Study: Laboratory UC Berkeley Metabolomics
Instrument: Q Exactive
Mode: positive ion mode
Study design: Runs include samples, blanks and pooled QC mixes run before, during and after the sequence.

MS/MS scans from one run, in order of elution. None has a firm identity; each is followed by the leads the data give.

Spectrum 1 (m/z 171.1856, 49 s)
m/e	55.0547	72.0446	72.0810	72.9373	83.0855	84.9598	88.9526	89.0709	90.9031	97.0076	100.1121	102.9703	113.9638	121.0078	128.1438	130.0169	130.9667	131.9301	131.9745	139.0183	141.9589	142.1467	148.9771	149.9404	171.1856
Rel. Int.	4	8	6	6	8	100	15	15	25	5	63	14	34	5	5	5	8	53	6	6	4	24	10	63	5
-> Tentative composition C10H23N2+. A better scan would help confirm this. Much of the strong signal is not assigned to this ion.

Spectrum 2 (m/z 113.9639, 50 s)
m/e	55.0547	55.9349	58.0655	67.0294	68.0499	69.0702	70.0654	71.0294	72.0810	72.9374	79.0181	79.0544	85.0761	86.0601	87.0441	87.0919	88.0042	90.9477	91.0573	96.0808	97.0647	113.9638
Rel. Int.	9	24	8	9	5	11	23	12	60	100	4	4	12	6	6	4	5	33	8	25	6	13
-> Reads as iron adduct ion (FeC2H4NO+). A better scan would help confirm this.

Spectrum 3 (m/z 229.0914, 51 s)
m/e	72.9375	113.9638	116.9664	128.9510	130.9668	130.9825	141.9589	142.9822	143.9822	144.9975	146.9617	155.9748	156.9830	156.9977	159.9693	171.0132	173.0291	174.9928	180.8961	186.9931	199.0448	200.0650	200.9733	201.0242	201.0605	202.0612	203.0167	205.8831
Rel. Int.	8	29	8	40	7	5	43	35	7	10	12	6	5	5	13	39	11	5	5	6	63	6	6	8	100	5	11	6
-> Mass differences fit C2H4 to 201.0605, C4H8 to 173.0291.

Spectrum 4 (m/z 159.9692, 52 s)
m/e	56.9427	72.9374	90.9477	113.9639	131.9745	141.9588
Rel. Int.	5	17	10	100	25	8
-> Reads as inorganic or metal-containing ion.

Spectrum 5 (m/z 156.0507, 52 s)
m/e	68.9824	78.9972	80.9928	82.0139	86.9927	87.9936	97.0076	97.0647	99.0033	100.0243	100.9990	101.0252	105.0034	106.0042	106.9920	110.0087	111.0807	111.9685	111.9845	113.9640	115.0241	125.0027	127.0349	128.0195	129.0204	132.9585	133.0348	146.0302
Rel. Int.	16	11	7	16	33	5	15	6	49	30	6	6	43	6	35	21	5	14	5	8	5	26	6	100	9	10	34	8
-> Mass differences fit C2H4 to 128.0195, C2H6O to 110.0087.

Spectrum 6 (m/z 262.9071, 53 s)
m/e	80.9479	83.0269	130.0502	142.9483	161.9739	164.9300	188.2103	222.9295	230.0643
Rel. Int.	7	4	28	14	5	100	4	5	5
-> Reads as inorganic or metal-containing ion.

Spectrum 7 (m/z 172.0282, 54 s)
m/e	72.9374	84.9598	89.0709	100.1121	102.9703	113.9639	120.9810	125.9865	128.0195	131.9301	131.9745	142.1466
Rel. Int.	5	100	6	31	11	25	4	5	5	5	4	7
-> No confident match or formula.

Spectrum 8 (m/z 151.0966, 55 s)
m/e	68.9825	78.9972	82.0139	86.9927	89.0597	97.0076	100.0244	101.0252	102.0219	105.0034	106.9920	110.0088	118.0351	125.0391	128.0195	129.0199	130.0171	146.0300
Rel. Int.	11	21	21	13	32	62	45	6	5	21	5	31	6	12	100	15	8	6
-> C6H15O4+; most likely C6H14O4 as [M+H]+. No structure assigned. Much of the strong signal is not assigned to this ion.
